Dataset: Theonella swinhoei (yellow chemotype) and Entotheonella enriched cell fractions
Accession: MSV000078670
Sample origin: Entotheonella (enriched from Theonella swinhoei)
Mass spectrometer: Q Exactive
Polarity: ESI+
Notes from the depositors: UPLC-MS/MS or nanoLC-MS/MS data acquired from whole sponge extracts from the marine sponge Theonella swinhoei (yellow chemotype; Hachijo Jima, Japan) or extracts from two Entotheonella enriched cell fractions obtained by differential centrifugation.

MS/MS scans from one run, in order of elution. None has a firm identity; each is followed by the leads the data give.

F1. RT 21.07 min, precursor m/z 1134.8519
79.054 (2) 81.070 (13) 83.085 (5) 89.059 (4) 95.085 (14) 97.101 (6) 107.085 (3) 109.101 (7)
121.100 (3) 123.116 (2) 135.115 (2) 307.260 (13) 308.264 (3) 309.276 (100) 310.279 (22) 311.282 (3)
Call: Fragments with one fitting formula: 109.101 C8H13+, 97.101 C7H13+, 95.085 C7H11+, 83.085 C6H11+, 81.070 C6H9+.

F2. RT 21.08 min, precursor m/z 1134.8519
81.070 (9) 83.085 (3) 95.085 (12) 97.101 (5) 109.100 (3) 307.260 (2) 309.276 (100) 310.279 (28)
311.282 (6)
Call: Fragments with one fitting formula: 97.101 C7H13+, 95.085 C7H11+, 81.070 C6H9+.

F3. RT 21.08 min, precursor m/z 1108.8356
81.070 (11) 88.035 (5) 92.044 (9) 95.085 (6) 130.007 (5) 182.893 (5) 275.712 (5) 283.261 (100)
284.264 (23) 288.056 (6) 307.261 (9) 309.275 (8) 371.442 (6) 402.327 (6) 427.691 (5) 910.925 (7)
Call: Fragments with one fitting formula: 95.085 C7H11+, 81.070 C6H9+.

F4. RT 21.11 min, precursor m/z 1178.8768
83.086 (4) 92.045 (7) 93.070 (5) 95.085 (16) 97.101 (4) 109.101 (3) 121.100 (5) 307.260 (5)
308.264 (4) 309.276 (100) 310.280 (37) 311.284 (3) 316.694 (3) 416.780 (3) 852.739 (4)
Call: Fragments with one fitting formula: 121.100 C9H13+, 95.085 C7H11+, 93.070 C7H9+.

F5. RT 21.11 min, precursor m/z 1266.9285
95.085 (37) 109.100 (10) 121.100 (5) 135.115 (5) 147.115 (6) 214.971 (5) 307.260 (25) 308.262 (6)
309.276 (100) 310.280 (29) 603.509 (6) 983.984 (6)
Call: Fragments with one fitting formula: 147.115 C11H15+, 109.100 C8H13+, 95.085 C7H11+.

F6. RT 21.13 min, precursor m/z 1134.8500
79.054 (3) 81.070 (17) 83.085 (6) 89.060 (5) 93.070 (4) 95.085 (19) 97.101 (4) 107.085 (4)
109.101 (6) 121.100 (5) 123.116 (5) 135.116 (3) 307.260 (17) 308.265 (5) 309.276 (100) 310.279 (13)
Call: Fragments with one fitting formula: 123.116 C9H15+, 121.100 C9H13+, 109.101 C8H13+, 95.085 C7H11+, 83.085 C6H11+, 81.070 C6H9+.

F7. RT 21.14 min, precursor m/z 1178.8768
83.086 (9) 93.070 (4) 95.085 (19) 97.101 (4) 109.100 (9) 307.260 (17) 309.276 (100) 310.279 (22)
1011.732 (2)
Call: Fragments with one fitting formula: 109.100 C8H13+, 95.085 C7H11+, 83.086 C6H11+.

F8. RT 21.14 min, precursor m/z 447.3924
57.070 (28) [C4H9+] 64.979 (2) 71.086 (35) [C5H11+] 82.989 (100) [H4O3P+] 85.101 (23) [C6H13+] 107.966 (4) 147.808 (2) 337.764 (2)
357.923 (2)
Call: C26H56O3P+; most likely C26H55O3P as [M+H]+. No structure assigned. Confidence 0.87.
Possible structures for C26H55O3P [M+H]+ (probability): ditridecyl hydrogen phosphite, CCCCCCCCCCCCCOP(O)OCCCCCCCCCCCCC, p=30%; bis(11-methyldodecyl) hydrogen phosphite, CC(C)CCCCCCCCCCOP(O)OCCCCCCCCCCC(C)C, p=7%; octyl bis(3,5,5-trimethylhexyl) phosphite, CCCCCCCCOP(OCCC(C)CC(C)(C)C)OCCC(C)CC(C)(C)C, p=4%; decyl dioctyl phosphite, CCCCCCCCCCOP(OCCCCCCCC)OCCCCCCCC, p=4%; CC(C)CCCCCCCOP(OCCCCCC(C)C)OCCCCCC(C)C (in silico), p=3%; not listed, p=52%

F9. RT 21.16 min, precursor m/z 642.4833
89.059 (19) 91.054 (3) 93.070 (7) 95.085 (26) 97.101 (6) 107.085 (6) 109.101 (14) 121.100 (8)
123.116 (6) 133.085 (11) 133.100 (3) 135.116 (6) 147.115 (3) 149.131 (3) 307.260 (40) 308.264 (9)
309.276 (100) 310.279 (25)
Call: Fragments with one fitting formula: 135.116 C10H15+, 133.085 C6H13O3+, 123.116 C9H15+, 121.100 C9H13+, 109.101 C8H13+, 107.085 C8H11+, 97.101 C7H13+, 95.085 C7H11+, 93.070 C7H9+, 89.059 C4H9O2+.

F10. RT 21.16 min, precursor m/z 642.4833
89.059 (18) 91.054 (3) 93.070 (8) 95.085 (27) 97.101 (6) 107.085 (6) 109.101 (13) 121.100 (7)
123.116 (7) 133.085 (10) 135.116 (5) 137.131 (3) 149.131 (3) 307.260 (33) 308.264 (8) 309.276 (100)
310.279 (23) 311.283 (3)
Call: Formula candidates: C43H64NO3+ (score 0.39, explains 85%). Fragments with one fitting formula: 133.085 C6H13O3+, 123.116 C9H15+, 121.100 C9H13+, 109.101 C8H13+, 107.085 C8H11+, 97.101 C7H13+, 95.085 C7H11+, 93.070 C7H9+, 89.059 C4H9O2+.

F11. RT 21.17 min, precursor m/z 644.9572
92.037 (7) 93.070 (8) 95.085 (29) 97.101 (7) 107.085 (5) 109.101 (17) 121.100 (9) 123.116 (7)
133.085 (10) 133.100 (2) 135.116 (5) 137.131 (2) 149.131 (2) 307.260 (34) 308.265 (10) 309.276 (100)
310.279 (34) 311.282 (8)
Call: Fragments with one fitting formula: 135.116 C10H15+, 123.116 C9H15+, 121.100 C9H13+, 109.101 C8H13+, 97.101 C7H13+, 95.085 C7H11+, 93.070 C7H9+.

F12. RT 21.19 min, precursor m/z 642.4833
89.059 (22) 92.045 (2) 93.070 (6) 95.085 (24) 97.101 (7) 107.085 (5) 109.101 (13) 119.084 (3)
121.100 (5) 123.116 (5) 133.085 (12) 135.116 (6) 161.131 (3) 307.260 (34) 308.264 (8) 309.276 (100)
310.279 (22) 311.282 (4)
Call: Fragments with one fitting formula: 135.116 C10H15+, 123.116 C9H15+, 121.100 C9H13+, 109.101 C8H13+, 107.085 C8H11+, 97.101 C7H13+, 95.085 C7H11+, 93.070 C7H9+, 89.059 C4H9O2+.

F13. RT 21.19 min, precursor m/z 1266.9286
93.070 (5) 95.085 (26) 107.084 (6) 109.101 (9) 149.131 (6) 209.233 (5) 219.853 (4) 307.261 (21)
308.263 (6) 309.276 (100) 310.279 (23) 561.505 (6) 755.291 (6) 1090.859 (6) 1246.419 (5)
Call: Fragments with one fitting formula: 109.101 C8H13+, 107.084 C8H11+, 95.085 C7H11+, 93.070 C7H9+.

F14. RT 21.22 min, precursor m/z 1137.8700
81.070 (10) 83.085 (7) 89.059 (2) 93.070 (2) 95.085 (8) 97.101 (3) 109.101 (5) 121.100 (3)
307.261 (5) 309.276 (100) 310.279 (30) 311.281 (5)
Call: Fragments with one fitting formula: 109.101 C8H13+, 95.085 C7H11+, 83.085 C6H11+, 81.070 C6H9+.

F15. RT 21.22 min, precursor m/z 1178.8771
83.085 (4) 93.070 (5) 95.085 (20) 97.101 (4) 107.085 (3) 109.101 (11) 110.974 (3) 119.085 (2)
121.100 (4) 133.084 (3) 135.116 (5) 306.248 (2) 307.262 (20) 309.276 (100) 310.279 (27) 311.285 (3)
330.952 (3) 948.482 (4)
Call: Fragments with one fitting formula: 109.101 C8H13+, 95.085 C7H11+.

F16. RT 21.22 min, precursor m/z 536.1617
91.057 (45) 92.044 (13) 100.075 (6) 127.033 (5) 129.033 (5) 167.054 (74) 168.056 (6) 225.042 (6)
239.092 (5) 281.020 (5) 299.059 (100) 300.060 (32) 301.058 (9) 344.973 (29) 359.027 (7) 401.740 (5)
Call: Reads as siloxane background ion. Confidence 0.95.

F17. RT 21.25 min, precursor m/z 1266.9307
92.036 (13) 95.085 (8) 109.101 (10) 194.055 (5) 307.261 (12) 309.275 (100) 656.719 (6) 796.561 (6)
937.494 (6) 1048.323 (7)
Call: Fragments with one fitting formula: 109.101 C8H13+, 95.085 C7H11+.

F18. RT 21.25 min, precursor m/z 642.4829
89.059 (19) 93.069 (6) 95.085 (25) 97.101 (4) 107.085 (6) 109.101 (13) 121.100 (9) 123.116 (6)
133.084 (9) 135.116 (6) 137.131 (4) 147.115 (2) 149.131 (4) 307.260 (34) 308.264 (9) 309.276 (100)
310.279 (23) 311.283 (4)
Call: Formula candidates: C43H64NO3+ (score 0.43, explains 85%). Fragments with one fitting formula: 135.116 C10H15+, 123.116 C9H15+, 121.100 C9H13+, 109.101 C8H13+, 107.085 C8H11+, 95.085 C7H11+, 93.069 C7H9+, 89.059 C4H9O2+.

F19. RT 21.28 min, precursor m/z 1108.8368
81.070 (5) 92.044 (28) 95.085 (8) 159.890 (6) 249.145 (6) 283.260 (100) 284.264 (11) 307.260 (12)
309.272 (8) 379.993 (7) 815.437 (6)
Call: Fragments with one fitting formula: 95.085 C7H11+, 81.070 C6H9+.

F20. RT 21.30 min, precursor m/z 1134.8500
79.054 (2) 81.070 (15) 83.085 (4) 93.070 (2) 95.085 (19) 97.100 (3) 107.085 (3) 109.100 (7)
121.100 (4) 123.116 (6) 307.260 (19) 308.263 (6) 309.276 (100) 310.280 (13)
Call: Fragments with one fitting formula: 123.116 C9H15+, 109.100 C8H13+, 95.085 C7H11+, 81.070 C6H9+.

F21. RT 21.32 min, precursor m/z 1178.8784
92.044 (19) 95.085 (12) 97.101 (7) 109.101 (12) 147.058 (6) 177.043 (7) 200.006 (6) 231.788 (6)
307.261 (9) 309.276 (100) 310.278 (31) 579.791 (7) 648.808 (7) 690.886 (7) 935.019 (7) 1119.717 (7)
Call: Fragments with one fitting formula: 109.101 C8H13+, 97.101 C7H13+, 95.085 C7H11+.

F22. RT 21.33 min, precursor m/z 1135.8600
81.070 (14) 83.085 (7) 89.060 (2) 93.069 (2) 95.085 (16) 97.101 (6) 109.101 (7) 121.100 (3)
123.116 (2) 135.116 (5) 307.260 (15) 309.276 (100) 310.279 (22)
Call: Fragments with one fitting formula: 135.116 C10H15+, 109.101 C8H13+, 97.101 C7H13+, 95.085 C7H11+, 83.085 C6H11+, 81.070 C6H9+.

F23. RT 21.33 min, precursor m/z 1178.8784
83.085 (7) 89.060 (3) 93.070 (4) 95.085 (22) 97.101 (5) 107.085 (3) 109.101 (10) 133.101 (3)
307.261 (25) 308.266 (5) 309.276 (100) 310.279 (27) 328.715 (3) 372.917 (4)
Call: Fragments with one fitting formula: 109.101 C8H13+, 95.085 C7H11+, 83.085 C6H11+.

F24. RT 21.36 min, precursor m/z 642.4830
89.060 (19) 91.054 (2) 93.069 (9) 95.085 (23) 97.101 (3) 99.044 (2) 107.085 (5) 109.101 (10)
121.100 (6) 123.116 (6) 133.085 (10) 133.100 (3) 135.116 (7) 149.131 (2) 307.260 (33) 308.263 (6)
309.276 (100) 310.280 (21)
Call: Fragments with one fitting formula: 135.116 C10H15+, 133.085 C6H13O3+, 123.116 C9H15+, 121.100 C9H13+, 109.101 C8H13+, 107.085 C8H11+, 95.085 C7H11+, 93.069 C7H9+, 89.060 C4H9O2+.

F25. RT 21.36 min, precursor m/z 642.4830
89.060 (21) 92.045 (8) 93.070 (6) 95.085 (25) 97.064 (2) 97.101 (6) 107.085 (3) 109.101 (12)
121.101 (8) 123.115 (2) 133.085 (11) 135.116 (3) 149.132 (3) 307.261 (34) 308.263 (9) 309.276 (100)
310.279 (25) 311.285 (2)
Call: Fragments with one fitting formula: 121.101 C9H13+, 109.101 C8H13+, 97.101 C7H13+, 95.085 C7H11+, 93.070 C7H9+, 89.060 C4H9O2+.
